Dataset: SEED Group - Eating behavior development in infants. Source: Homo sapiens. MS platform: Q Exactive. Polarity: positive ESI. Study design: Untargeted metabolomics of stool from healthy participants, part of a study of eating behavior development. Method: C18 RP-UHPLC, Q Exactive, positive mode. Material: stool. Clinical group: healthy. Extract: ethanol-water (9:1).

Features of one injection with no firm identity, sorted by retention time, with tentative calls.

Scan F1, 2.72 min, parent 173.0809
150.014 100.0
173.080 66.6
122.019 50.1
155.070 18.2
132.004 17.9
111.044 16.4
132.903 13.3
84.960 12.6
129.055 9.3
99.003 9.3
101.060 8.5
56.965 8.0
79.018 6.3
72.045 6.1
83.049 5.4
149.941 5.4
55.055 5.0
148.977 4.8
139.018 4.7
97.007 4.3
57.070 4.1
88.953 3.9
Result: Composition C8H13O4+; not identified further. A better scan would help confirm this. Some main peaks are unassigned, so the spectrum may be mixed.

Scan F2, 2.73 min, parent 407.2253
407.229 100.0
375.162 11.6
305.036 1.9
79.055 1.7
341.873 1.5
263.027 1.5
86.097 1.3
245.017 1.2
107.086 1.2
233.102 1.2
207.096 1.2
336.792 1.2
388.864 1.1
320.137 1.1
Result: Fragments with one fitting formula: 107.086 C8H11+, 86.097 C5H12N+, 79.055 C6H7+.

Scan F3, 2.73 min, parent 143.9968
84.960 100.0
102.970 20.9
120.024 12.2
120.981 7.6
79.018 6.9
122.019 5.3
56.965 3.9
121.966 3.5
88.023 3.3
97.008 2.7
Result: Reads as inorganic or metal-containing ion.

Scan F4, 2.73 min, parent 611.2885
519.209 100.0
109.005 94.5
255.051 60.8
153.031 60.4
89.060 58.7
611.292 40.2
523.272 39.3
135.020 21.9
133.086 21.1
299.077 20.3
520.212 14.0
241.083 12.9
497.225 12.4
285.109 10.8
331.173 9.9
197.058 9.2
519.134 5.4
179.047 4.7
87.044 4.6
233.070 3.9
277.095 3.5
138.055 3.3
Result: Tentative composition C25H48NaO15+. Another ion of the same compound would help confirm this.
Peak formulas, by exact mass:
- 611.292: C25H48NaO15+ precursor
- 523.272: C22H44NaO12+ loss of C3H4O3
- 497.225: C21H37O13+ loss of C4H11NaO2
- 331.173: C14H28NaO7+
- 299.077: C13H15O8+
- 89.060: C4H9O2+
- 87.044: C4H7O2+

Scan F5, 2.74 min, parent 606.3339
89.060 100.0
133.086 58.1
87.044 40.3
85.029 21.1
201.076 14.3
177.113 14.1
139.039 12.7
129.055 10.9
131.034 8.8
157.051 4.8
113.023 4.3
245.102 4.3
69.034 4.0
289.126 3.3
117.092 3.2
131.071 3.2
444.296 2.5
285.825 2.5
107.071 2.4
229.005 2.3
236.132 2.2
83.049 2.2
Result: Tentative composition C25H52NO15+.
Peak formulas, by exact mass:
- 245.102: C11H17O6+
- 201.076: C9H13O5+
- 177.113: C8H17O4+
- 139.039: C7H7O3+
- 131.034: C5H7O4+
- 129.055: C6H9O3+
- 113.023: C5H5O3+
- 89.060: C4H9O2+
- 87.044: C4H7O2+
- 85.029: C4H5O2+
- 69.034: C4H5O+

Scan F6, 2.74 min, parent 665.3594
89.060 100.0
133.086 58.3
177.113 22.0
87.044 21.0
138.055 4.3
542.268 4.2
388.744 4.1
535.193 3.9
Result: C28H57O17+; most likely C28H56O17 as [M+H]+. No structure assigned.
Peak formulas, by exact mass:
- 177.113: C8H17O4+
- 89.060: C4H9O2+
- 87.044: C4H7O2+
Structure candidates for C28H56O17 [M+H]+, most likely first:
- OCCOCCOCCOCCOCCOCCOCCOCCOCCOCCOCCOC1OC(CO)C(O)C(O)C1O (in silico), p=0.15
- none of these, p=0.85

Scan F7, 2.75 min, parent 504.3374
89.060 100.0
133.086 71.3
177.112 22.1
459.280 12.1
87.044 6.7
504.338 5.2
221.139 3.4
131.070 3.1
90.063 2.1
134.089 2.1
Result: Tentatively CCOCCOCCOCCOCCOCCOCCOCCOCCOCCOCCO (C22H46O11, [M+NH4]+). Likely class: Organooxygen compounds.
Peak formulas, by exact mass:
- 504.338: C22H50NO11+ precursor
- 459.280: C20H43O11+ loss of C2H7N
- 177.112: C8H17O4+
- 89.060: C4H9O2+
- 87.044: C4H7O2+
Structure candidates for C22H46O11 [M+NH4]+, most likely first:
- CCOCCOCCOCCOCCOCCOCCOCCOCCOCCOCCO, p=0.64
- OCCOCCOCCOCCOCCCCOCCOCCOCCOCCOCCO, p=0.03
- none of these, p=0.33

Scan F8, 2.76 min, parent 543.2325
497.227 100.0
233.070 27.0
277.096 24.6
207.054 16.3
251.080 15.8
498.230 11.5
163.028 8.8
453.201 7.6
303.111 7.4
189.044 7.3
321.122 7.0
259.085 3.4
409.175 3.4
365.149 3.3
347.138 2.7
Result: Tentative composition C26H36N2NaO9+. Another ion of the same compound would help confirm this.
Peak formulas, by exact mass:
- 497.227: C25H34N2NaO7+ loss of CH2O2
- 321.122: C17H18N2NaO3+
- 303.111: C17H16N2NaO2+
- 277.096: C15H14N2NaO2+
- 251.080: C13H12N2NaO2+
- 233.070: C13H10N2NaO+
